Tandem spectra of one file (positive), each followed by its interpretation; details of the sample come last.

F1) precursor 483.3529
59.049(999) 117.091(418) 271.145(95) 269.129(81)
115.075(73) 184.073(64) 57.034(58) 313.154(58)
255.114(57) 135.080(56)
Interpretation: Likely PPG (8), CC(O)COC(C)COC(C)COC(C)COC(C)COC(C)COC(C)COC(C)CO (C24H50O9, [M+H]+). Likely class: Organooxygen compounds. Estimated probability 0.84. Retention time: 12.9 min.
Fragment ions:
m/z 57.034 C3H5O+
m/z 59.049 C3H7O+
m/z 115.075 C6H11O2+
m/z 117.091 C6H13O2+
m/z 135.080 C9H11O+
Possible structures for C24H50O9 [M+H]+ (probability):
PPG (8), CC(O)COC(C)COC(C)COC(C)COC(C)COC(C)COC(C)COC(C)CO, p=0.84
none of these, p=0.16

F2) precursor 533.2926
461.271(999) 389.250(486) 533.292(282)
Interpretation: Best ion formula, uncertain: C24H46NaO11+. A better scan would help confirm this. Estimated probability 0.73. Retention time: 12.9 min.
Fragment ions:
m/z 389.250 C18H38NaO7+
m/z 461.271 C21H42NaO9+ loss of C3H4O2
m/z 533.292 C24H46NaO11+ (precursor)

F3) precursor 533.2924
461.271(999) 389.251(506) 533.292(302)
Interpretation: C24H46NaO11+; most likely C24H46O11 as [M+Na]+. No structure assigned. Estimated probability 0.75. Retention time: 12.9 min.
Fragment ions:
m/z 389.251 C18H38NaO7+
m/z 461.271 C21H42NaO9+ loss of C3H4O2
m/z 533.292 C24H46NaO11+ (precursor)

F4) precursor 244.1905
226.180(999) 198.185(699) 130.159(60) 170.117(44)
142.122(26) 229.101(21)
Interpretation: Tentatively 5-(dibutylamino)-5-oxopentanoic acid, CCCCN(CCCC)C(=O)CCCC(=O)O (C13H25NO3, [M+H]+). Likely class: Fatty Acyls. Estimated probability 0.52. Retention time: 12.8 min.
Fragment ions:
m/z 130.159 C8H20N+
m/z 170.117 C9H16NO2+ loss of C4H10O
m/z 198.185 C12H24NO+ loss of CH2O2
m/z 226.180 C13H24NO2+ loss of H2O
Possible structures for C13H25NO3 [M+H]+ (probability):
5-(dibutylamino)-5-oxopentanoic acid, CCCCN(CCCC)C(=O)CCCC(=O)O, p=0.52
5-[bis(2-methylpropyl)amino]-5-oxopentanoic acid, CC(C)CN(CC(C)C)C(=O)CCCC(=O)O, p=0.05
none of these, p=0.43

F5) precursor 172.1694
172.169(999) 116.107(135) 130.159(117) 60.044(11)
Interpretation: Likely N,N-Dibutylacetamide, CCCCN(CCCC)C(C)=O (C10H21NO, [M+H]+). Estimated probability 0.71. Retention time: 13.0 min.
Fragment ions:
m/z 60.044 C2H6NO+
m/z 116.107 C6H14NO+ from *N(CCCC)C(C)=O
m/z 130.159 C8H20N+ loss of C2H2O
m/z 172.169 C10H22NO+ (precursor)
Possible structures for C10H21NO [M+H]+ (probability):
N,N-Dibutylacetamide, CCCCN(CCCC)C(C)=O, p=0.71
none of these, p=0.29

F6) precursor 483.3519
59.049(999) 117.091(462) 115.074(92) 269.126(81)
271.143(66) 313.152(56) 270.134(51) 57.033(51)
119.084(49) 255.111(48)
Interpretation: Likely PPG (8), CC(O)COC(C)COC(C)COC(C)COC(C)COC(C)COC(C)COC(C)CO (C24H50O9, [M+H]+). Likely class: Organooxygen compounds. Estimated probability 0.85. Retention time: 12.8 min.
Fragment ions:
m/z 57.033 C3H5O+
m/z 59.049 C3H7O+
m/z 115.074 C6H11O2+
m/z 117.091 C6H13O2+
m/z 119.084 C9H11+
Possible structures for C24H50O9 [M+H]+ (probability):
PPG (8), CC(O)COC(C)COC(C)COC(C)COC(C)COC(C)COC(C)COC(C)CO, p=0.85
none of these, p=0.15

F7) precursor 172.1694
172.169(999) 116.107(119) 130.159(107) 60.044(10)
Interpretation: Likely N,N-Dibutylacetamide, CCCCN(CCCC)C(C)=O (C10H21NO, [M+H]+). Estimated probability 0.71. Retention time: 13.0 min.
Fragment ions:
m/z 60.044 C2H6NO+
m/z 116.107 C6H14NO+ from *N(CCCC)C(C)=O
m/z 130.159 C8H20N+ loss of C2H2O
m/z 172.169 C10H22NO+ (precursor)
Possible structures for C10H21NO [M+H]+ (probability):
N,N-Dibutylacetamide, CCCCN(CCCC)C(C)=O, p=0.71
none of these, p=0.29

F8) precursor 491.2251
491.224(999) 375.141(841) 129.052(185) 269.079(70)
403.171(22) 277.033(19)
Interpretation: Best ion formula, uncertain: C24H36NaO9+. Estimated probability 0.89. Retention time: 12.8 min.
Fragment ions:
m/z 129.052 C4H10NaO3+
m/z 375.141 C18H24NaO7+
m/z 491.224 C24H36NaO9+ (precursor)

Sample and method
Source given for the study: environmental samples
Mass spectrometer: Q Exactive
Preparation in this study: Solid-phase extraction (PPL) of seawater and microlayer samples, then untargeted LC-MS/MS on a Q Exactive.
Run details: setting: seaspray mesocosm; extract: solid-phase extraction (PPL); material: dissolved organic matter
Project: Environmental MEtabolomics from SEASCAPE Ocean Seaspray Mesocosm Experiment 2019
